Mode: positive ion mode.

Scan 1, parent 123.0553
top (> 70 %)	80.0501 [C5H6N+ (HNCO lost)]
high (30–70 %)	96.0448 [C5H6NO+ (HCN lost)], 123.0557 [precursor]
mid (10–30 %)	78.0340 [C5H4N+ (CH3NO lost)], 95.0539, 105.0452 [C6H5N2+ (H2O lost)]
low (≤ 10 %)	68.0506, 77.0392, 79.0428, 81.0532, 96.0683, 97.0492, 106.0306, 109.0731
Annotation: [M+H]+ of C6H6N2O, probably Nicotinamide, NC(=O)c1cccnc1. tR 0.3 min.
Ranked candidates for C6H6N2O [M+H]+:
- 0.89 Nicotinamide, NC(=O)c1cccnc1
- 0.11 none of these

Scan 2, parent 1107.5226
top (> 70 %)	1107.5237 [precursor]
mid (10–30 %)	363.0936 [C14H19O11+]
low (≤ 10 %)	147.0654 [C6H11O4+], 272.2465, 767.4222, 768.4258 [C38H65NaO14+•]
Annotation: [M+Na]+ of C50H84O25; a weak lead is Capsianoside ii, C=CC(C)(CCC=C(C)CCC=C(C)CCC=C(C)COC1OC(C)C(O)C(OC2OC(COC3OC(C)C(O)C(O)C3O)C(O)C(O)C2O)C1O)OC1OC(CO)C(O)C(O)C1OC1OC(CO)C(O)C(O)C1O or something close to it. tR 4.6 min.
Ranked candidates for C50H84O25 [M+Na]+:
- 0.52 Capsianoside ii, C=CC(C)(CCC=C(C)CCC=C(C)CCC=C(C)COC1OC(C)C(O)C(OC2OC(COC3OC(C)C(O)C(O)C3O)C(O)C(O)C2O)C1O)OC1OC(CO)C(O)C(O)C1OC1OC(CO)C(O)C(O)C1O
- 0.05 C=CC(C)(CCC=C(C)CCC=C(C)CCC=C(C)COC1OC(COC2OC(C)C(O)C(O)C2O)C(OC2OC(C)C(O)C(O)C2O)C(O)C1O)OC1OC(CO)C(O)C(O)C1OC1OC(CO)C(O)C(O)C1O
- 0.43 none of these

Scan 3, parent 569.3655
top (> 70 %)	200.1399 [C9H18N3O2+], 229.1545 [C11H21N2O3+]
high (30–70 %)	228.1345 [C10H18N3O3+], 473.2767 [C25H37N4O5+ (C2H12N2O2 lost)]
mid (10–30 %)	70.0651 [C4H8N+], 169.1343 [C9H17N2O+], 197.1289 [C10H17N2O2+], 217.1334 [C13H17N2O+], 230.1583, 245.1278 [C12H15N5O+•], 279.1724 [C18H21N3+•], 341.2182 [C16H29N4O4+], 376.2243 [C20H30N3O4+], 474.2813
low (≤ 10 %)	86.0966 [C5H12N+], 201.1420, 342.2389 [C17H32N3O4+], 360.1913
Annotation: C27H49N6O7+; most likely C27H48N6O7 as [M+H]+. No structure assigned. Class: Polypeptides. tR 3.9 min.

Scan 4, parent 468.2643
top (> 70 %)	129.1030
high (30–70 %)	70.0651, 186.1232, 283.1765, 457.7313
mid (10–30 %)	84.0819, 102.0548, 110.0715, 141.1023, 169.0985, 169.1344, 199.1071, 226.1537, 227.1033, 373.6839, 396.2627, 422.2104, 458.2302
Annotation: By mass alone: 169.1344 C9H17N2O+, 141.1023 C7H13N2O+, 129.1030 C6H13N2O+, 110.0715 C5H8N3+, 102.0548 C4H8NO2+, 70.0651 C4H8N+. tR 3.2 min.

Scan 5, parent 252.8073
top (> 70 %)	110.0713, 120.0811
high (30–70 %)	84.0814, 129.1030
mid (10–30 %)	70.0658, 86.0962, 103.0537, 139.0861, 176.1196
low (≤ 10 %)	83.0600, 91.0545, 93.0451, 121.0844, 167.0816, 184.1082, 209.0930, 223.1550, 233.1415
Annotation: Unknown. tR 2.9 min.

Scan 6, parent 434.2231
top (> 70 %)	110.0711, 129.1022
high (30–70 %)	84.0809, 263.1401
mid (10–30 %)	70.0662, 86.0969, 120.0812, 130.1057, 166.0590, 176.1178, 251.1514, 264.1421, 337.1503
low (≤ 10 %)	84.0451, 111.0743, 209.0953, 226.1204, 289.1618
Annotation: By mass alone: 120.0812 C8H10N+, 110.0711 C5H8N3+, 86.0969 C5H12N+, 84.0809 C5H10N+, 84.0451 C4H6NO+. tR 3.1 min.

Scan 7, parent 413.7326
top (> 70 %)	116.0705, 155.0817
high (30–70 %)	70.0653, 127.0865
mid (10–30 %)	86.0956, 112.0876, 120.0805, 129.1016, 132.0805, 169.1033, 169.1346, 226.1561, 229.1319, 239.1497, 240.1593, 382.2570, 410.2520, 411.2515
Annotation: By mass alone: 155.0817 C7H11N2O2+, 132.0805 C9H10N+, 120.0805 C8H10N+, 116.0705 C5H10NO2+, 70.0653 C4H8N+. tR 3.2 min.

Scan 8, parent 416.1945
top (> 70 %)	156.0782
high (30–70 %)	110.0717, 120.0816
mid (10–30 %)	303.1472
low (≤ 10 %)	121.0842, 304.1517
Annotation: By mass alone: 120.0816 C8H10N+, 110.0717 C5H8N3+. tR 2.2 min.

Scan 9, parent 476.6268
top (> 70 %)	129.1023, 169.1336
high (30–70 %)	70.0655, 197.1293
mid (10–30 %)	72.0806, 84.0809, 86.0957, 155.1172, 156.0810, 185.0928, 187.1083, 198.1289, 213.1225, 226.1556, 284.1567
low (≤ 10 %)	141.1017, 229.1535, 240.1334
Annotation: By mass alone: 156.0810 C11H10N+, 129.1023 C6H13N2O+, 84.0809 C5H10N+, 72.0806 C4H10N+, 70.0655 C4H8N+. tR 3.1 min.

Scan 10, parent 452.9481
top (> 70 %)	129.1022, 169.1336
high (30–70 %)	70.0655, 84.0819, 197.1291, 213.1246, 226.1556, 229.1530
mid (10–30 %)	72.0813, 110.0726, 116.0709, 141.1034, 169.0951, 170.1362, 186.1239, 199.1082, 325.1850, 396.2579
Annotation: By mass alone: 129.1022 C6H13N2O+, 116.0709 C5H10NO2+, 72.0813 C4H10N+, 70.0655 C4H8N+. tR 3.1 min.

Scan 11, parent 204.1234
top (> 70 %)	85.0285 [C4H5O2+]
mid (10–30 %)	100.0217, 144.1028 [C7H14NO2+ (C2H4O2 lost)]
low (≤ 10 %)	70.0642, 84.0452, 84.0802 [C5H10N+], 86.0322, 114.0647, 129.0800, 145.0507, 146.0271, 204.1239 [precursor]
Annotation: Best ion formula, uncertain: C9H18NO4+. The call may need more than this one scan. tR 0.3 min.

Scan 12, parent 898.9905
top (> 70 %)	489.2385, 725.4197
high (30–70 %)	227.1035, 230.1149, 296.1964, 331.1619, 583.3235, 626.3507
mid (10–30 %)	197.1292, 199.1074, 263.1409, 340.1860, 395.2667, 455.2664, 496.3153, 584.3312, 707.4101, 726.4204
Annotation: Unknown. tR 4.6 min.

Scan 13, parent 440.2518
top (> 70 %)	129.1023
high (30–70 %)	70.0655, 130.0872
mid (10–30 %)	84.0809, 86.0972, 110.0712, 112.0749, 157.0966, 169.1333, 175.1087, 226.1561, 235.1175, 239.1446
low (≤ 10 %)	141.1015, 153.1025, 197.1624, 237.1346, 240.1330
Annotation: By mass alone: 153.1025 C8H13N2O+, 130.0872 C6H12NO2+, 129.1023 C6H13N2O+, 110.0712 C5H8N3+, 86.0972 C5H12N+, 84.0809 C5H10N+, 70.0655 C4H8N+. tR 3.0 min.

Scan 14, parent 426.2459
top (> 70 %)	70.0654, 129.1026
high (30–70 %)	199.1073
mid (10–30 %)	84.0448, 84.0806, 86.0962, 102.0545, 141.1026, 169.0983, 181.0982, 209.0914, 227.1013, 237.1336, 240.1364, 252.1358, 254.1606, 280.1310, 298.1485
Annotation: By mass alone: 141.1026 C7H13N2O+, 129.1026 C6H13N2O+, 102.0545 C4H8NO2+, 86.0962 C5H12N+, 84.0806 C5H10N+, 84.0448 C4H6NO+, 70.0654 C4H8N+. tR 2.9 min.

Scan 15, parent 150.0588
top (> 70 %)	61.0125, 110.0347
high (30–70 %)	74.0238 [C2H4NO2+ (C3H8S lost)], 84.0447 [C4H6NO+ (CH6OS lost)], 87.0273 [C4H7S+ (CH5NO2 lost)], 102.0550 [C4H8NO2+ (CH4S lost)], 104.0526 [C4H10NS+ (CH2O2 lost)], 133.0326 [C5H9O2S+ (NH3 lost)], 135.0307
mid (10–30 %)	63.0069, 85.0294 [C4H5O2+ (CH7NS lost)], 136.0151
low (≤ 10 %)	70.9974, 72.0001, 82.0403, 90.0379 [C3H8NS+ (C2H4O2 lost)], 105.0004 [C3H5O2S+ (C2H7N lost)], 128.0421
Annotation: The ion is C5H12NO2S+. tR 0.3 min.

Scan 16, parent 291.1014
top (> 70 %)	145.0319 [C6H9O2S+]
high (30–70 %)	84.0446 [C4H6NO+]
mid (10–30 %)	73.0117 [C3H5S+], 130.0498 [C5H8NO3+]
low (≤ 10 %)	146.0347, 147.0305
Annotation: [M+H]+ of C11H18N2O5S, probably Glutamyl-S-allylcysteine, C=CCSCC(NC(=O)CCC(N)C(=O)O)C(=O)O. tR 1.2 min.
Ranked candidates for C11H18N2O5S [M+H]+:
- 0.83 Glutamyl-S-allylcysteine, C=CCSCC(NC(=O)CCC(N)C(=O)O)C(=O)O
- 0.17 none of these

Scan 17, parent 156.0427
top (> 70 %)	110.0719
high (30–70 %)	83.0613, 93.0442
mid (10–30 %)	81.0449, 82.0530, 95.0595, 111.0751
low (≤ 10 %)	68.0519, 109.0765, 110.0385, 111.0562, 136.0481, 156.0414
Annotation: By mass alone: 93.0442 C5H5N2+. tR 0.3 min.

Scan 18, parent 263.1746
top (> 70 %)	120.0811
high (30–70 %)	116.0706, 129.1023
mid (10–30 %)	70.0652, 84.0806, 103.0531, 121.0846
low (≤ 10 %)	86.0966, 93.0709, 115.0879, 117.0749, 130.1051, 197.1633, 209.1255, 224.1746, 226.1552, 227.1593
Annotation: Tentative formulas, best first: C15H23N2O2+, score 0.48. By mass alone: 129.1023 C6H13N2O+, 120.0811 C8H10N+, 116.0706 C5H10NO2+, 84.0806 C5H10N+, 70.0652 C4H8N+. tR 2.8 min.

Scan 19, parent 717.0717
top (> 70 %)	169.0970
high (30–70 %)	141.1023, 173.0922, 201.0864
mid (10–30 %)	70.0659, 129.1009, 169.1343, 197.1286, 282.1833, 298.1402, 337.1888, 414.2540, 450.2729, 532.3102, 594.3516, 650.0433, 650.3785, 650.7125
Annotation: By mass alone: 173.0922 C7H13N2O3+, 169.1343 C9H17N2O+, 141.1023 C7H13N2O+, 70.0659 C4H8N+. tR 3.2 min.

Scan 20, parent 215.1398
top (> 70 %)	85.0288 [C4H5O2+]
high (30–70 %)	70.0660 [C4H8N+], 116.0702 [C5H10NO2+ (C5H9NO lost)], 125.0713 [C6H9N2O+ (C4H10O2 lost)]
mid (10–30 %)	72.0806 [C4H10N+], 144.1032
low (≤ 10 %)	84.0811 [C5H10N+], 84.9597, 126.0746, 168.1171, 169.1279, 211.0145, 213.0701
Annotation: C10H19N2O3+; most likely C10H18N2O3 as [M+H]+. No structure assigned. tR 0.4 min.

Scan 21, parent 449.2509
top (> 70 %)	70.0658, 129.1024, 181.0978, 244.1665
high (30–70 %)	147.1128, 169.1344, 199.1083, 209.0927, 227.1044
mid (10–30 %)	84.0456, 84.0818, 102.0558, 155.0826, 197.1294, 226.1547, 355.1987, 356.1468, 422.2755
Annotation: Tentative formulas, best first: C21H33N6O5+, score 0.09. By mass alone: 169.1344 C9H17N2O+, 147.1128 C6H15N2O2+, 129.1024 C6H13N2O+, 102.0558 C4H8NO2+, 70.0658 C4H8N+. tR 2.9 min.

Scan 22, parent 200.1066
top (> 70 %)	109.0526 [C6H7NO+•]
high (30–70 %)	200.1076 [precursor]
mid (10–30 %)	106.0655 [C7H8N+ (C6H6O lost)], 107.0731 [C7H9N+•], 108.0447 [C6H6NO+ (C7H8 lost)], 185.0849
low (≤ 10 %)	80.0497 [C5H6N+], 110.0556, 167.0736
Annotation: [M+H]+ of C13H13NO; a weak lead is 3-(4-methylanilino)phenol, Cc1ccc(Nc2cccc(O)c2)cc1 or something close to it. tR 5.2 min.

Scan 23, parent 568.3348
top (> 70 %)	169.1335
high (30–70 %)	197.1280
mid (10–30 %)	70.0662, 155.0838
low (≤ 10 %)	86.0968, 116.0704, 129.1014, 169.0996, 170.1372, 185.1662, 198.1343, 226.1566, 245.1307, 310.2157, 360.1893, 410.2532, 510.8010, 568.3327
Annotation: By mass alone: 116.0704 C5H10NO2+, 86.0968 C5H12N+. tR 3.7 min.

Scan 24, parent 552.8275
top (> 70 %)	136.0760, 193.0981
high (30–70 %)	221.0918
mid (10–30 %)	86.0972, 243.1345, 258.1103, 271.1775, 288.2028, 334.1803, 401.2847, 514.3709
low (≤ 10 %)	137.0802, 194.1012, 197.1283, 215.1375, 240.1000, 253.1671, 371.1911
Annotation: By mass alone: 136.0760 C8H10NO+, 86.0972 C5H12N+. tR 4.3 min.

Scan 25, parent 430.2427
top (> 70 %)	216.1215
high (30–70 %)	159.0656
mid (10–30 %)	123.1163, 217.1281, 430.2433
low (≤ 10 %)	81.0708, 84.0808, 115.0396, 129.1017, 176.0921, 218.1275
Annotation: By mass alone: 159.0656 C7H11O4+, 123.1163 C9H15+, 115.0396 C5H7O3+, 84.0808 C5H10N+. tR 3.5 min.

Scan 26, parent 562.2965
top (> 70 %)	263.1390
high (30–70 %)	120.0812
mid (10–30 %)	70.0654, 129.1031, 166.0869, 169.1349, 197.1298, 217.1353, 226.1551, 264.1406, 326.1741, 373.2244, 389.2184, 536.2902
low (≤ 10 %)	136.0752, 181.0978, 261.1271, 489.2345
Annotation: By mass alone: 166.0869 C9H12NO2+, 129.1031 C6H13N2O+, 120.0812 C8H10N+, 70.0654 C4H8N+. tR 3.8 min.

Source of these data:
Source given for the study: food metagenome
MS platform: maXis
Preparation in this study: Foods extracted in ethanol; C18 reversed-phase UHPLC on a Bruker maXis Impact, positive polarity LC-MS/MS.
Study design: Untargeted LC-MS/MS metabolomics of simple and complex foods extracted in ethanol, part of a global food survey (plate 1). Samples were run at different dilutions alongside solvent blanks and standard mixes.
Dose: 10x dilution
Method: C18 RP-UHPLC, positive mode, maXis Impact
Material: food
Extract: ethanol
Data set: FOOD Project - Plate 1
Accession: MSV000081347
